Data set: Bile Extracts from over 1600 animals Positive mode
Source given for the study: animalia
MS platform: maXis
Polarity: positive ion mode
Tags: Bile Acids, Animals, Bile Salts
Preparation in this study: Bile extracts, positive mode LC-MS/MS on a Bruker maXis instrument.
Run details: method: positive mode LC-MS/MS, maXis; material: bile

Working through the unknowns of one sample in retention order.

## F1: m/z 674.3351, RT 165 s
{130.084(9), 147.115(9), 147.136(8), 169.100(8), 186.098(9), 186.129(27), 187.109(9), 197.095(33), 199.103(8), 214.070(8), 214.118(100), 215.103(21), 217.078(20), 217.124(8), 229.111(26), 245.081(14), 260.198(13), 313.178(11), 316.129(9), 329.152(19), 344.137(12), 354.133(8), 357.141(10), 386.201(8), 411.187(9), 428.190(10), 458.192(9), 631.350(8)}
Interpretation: Likely formula C28H47N7O12 ([M+H]+, ion C28H48N7O12+). This scan alone may not settle the call.
Peaks:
  169.100 C13H13+
  186.098 C6H12N5O2+
  186.129 C13H16N+
  187.109 C8H15N2O3+
  199.103 C4H15N4O5+
  214.118 C9H16N3O3+
  217.124 C14H17O2+
  260.198 C12H26N3O3+
  458.192 C18H28N5O9+

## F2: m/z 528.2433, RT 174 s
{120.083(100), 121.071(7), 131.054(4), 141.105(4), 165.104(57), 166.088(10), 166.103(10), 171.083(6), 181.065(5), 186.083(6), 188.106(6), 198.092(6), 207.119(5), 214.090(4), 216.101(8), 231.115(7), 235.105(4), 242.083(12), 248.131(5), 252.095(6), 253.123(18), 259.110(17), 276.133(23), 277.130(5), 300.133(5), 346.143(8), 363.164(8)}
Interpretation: Best ion formula, uncertain: C26H34N5O7+.
Peaks:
  165.104 C9H13N2O+
  166.088 C9H12NO2+
  181.065 C13H9O+
  188.106 C12H14NO+
  198.092 C13H12NO+
  207.119 C16H15+
  235.105 C7H15N4O5+
  242.083 C14H12NO3+
  253.123 C17H17O2+

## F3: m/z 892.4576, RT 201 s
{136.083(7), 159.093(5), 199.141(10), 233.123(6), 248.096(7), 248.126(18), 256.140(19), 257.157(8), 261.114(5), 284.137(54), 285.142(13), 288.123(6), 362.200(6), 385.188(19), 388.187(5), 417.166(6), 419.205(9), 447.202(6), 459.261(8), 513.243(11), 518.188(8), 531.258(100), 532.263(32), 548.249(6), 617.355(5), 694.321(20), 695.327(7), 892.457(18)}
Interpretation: Likely CC(C)C(N)C(=O)NC(C(=O)NC(Cc1ccc(O)cc1)C(=O)N1CCCC1C(=O)NC(Cc1c[nH]c2ccccc12)C(=O)NC(C(=O)NC(CCC(N)=O)C(=O)O)C(C)O)C(C)C or a close isomer (C44H61N9O11, [M+H]+).
Ranked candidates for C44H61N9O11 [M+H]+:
  CC(C)C(N)C(=O)NC(C(=O)NC(Cc1ccc(O)cc1)C(=O)N1CCCC1C(=O)NC(Cc1c[nH]c2ccccc12)C(=O)NC(C(=O)NC(CCC(N)=O)C(=O)O)C(C)O)C(C)C (0.73)
  other (0.27)
Peaks:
  159.093 C10H11N2+
  257.157 C6H21N6O5+
  892.457 C44H62N9O11+ (precursor)

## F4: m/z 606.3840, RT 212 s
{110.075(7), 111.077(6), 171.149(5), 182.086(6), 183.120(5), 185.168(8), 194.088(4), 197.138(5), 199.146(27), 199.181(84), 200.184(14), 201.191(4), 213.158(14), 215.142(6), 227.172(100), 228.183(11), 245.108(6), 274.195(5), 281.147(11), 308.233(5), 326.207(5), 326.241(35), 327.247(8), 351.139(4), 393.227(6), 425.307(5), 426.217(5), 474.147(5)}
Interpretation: Best ion formula, uncertain: C31H52N5O7+.
Peaks:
  171.149 C9H19N2O+
  199.146 C10H19N2O2+
  199.181 C11H23N2O+
  215.142 C15H19O+
  228.183 C10H22N5O+
  308.233 C17H30N3O2+
  393.227 C22H33O6+
  425.307 C28H41O3+

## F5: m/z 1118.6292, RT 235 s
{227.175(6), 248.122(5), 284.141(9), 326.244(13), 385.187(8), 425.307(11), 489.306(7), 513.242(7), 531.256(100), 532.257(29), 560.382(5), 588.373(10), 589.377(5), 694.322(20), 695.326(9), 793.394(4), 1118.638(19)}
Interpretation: Best ion formula, uncertain: C56H84N11O13+. Some main peaks are unassigned, so the spectrum may be mixed.

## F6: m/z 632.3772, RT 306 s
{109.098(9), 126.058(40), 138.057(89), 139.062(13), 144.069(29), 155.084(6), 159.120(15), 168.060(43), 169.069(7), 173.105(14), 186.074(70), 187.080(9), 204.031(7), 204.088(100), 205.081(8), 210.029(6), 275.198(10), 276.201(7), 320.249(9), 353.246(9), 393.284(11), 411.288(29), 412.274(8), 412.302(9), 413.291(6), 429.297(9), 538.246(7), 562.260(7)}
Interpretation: Best ion formula, uncertain: C35H54NO9+. Some main peaks are unassigned, so the spectrum may be mixed.

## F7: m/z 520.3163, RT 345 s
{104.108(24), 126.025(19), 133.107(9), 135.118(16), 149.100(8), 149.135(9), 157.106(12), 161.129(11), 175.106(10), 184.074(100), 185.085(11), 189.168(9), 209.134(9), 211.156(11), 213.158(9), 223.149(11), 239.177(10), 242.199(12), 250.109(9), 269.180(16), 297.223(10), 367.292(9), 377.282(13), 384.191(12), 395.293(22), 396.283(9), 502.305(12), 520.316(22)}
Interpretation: Losses from the precursor: H2O to 502.305. By mass alone: 135.118 C10H15+, 104.108 C5H14NO+. No formula scored well. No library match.

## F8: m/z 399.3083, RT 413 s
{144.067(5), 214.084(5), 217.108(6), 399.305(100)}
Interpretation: Best ion formula, uncertain: C26H40NO2+. What was isolated is the M+1 isotope of that ion.

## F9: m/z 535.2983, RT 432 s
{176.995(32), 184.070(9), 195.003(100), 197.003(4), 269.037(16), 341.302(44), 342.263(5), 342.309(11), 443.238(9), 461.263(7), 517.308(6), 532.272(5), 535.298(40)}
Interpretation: Likely the lipid LPG 18:0 (C24H49O9P, [M+Na]+).
Peaks:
  341.302 C21H41O3+
  443.238 C19H40O9P+ (loss of C5H9Na)
  535.298 C24H49NaO9P+ (precursor)
